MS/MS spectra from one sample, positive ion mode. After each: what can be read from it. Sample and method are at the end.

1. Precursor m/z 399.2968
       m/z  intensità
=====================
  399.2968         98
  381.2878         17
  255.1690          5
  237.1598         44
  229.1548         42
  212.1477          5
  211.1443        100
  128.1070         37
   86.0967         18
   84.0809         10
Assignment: Precursor loses H2O to 381.2878. Tentative formulas, best first: C20H39N4O4+ (90% of fragment height). Top candidate: [M+H]+ of C20H38N4O4. Assuming C20H39N4O4+: peaks explained: 381.2878 C20H37N4O3+, 237.1598 C13H21N2O2+, 229.1548 C11H21N2O3+, 211.1443 C11H19N2O2+, 128.1070 C7H14NO+, 86.0967 C5H12N+, 84.0809 C5H10N+. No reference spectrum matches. Eluted at 137 s.

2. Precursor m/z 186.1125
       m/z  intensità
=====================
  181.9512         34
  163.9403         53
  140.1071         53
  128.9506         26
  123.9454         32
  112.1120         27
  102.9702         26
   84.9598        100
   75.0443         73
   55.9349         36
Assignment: Ion formula C9H16NO3+; adduct and structure open. A better scan would help confirm this. Much of the strong signal is not assigned to this ion. Eluted at 150 s.

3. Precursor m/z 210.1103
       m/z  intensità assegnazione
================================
  210.1107        100 C9H17NNaO3+ precursor
  193.0851          8
  192.1018          9
  186.9646          7
  149.0598         44
  133.0856          7 C6H13O3+ (C3H4NNa lost)
  114.0917         11 C6H12NO+ (C3H5NaO2 lost)
  107.0490         10 C7H7O+ (C2H10NNaO2 lost)
  105.0333         29 C7H5O+ (C2H12NNaO2 lost)
   89.0600         20 C4H9O2+ (C5H8NNaO lost)
Assignment: Ion C9H17NNaO3+, likely [M+Na]+ of C9H17NO3; structure open. Another ion of the same compound would help confirm this. Eluted at 150 s.

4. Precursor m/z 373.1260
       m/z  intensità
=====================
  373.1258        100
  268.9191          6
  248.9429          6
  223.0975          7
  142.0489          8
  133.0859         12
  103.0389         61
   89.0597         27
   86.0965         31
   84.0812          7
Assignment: By mass alone: 103.0389 C4H7O3+, 89.0597 C4H9O2+, 86.0965 C5H12N+, 84.0812 C5H10N+. Often a marker: 89.0597 (polyethylene glycol unit), 86.0965 (leucine or isoleucine immonium); isomers are possible. No formula scored well. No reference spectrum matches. Eluted at 151 s.

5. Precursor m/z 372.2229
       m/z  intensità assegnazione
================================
  191.0932          5
  133.0858         24 C6H13O3+
  103.0390        100  C4H7O3+
   89.0598         44  C4H9O2+
   87.0441          9  C4H7O2+
   86.0966          7
   70.0655          5
   66.0544          4
Assignment: Ion C15H34NO9+, likely [M+NH4]+ of C15H30O9; structure open. A better scan would help confirm this. Eluted at 152 s.
Chance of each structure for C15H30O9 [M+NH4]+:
- O=COCCOCCOCCOCCOCCOCCOCCO (in silico) (20%)
- O=C(O)CCOCCOCCOCCOCCOCCOCCO (5%)
- something else (75%)

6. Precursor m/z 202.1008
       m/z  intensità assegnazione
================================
  202.1020         13 C8H16N3OS+ precursor
  162.0074         33
  160.0905         69 C6H14N3S+ (C2H2O lost)
  132.9692          8
  131.9741         10
  126.0913         82 C7H12NO+ (CH4N2S lost)
  116.0529         57 C5H10NS+ (C3H6N2O lost)
  102.9706          9
   84.9600         26
   84.0809        100 C5H10N+ (C3H6N2OS lost)
Assignment: Ion formula probably C8H16N3OS+. Eluted at 174 s.

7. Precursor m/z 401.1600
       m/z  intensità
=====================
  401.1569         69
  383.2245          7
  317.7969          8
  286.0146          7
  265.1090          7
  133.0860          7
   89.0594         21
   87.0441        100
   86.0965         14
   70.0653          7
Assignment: By mass alone: 133.0860 C6H13O3+, 89.0594 C4H9O2+, 87.0441 C4H7O2+, 86.0965 C5H12N+, 70.0653 C4H8N+. Often a marker: 89.0594 (polyethylene glycol unit); isomers are possible. Tentative formulas, best first: C23H21N4O3+ (70% of fragment height). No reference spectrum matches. Eluted at 182 s.

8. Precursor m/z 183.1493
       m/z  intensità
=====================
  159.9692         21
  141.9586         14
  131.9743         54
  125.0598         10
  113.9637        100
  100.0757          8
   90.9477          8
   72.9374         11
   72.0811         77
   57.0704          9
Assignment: Ion C10H19N2O+, likely [M+H]+ of C10H18N2O; structure open. Much of the strong signal is not assigned to this ion. Eluted at 194 s.

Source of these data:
Species: Homo sapiens
Instrument: Q Exactive
Preparation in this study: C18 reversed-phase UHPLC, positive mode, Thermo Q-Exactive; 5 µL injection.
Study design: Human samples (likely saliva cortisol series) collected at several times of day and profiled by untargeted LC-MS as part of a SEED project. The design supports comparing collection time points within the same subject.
Run details: time: 19:00; method: C18 reversed-phase, positive mode, Q Exactive
Dataset: SEED - - part 1 Jan 2018
Accession: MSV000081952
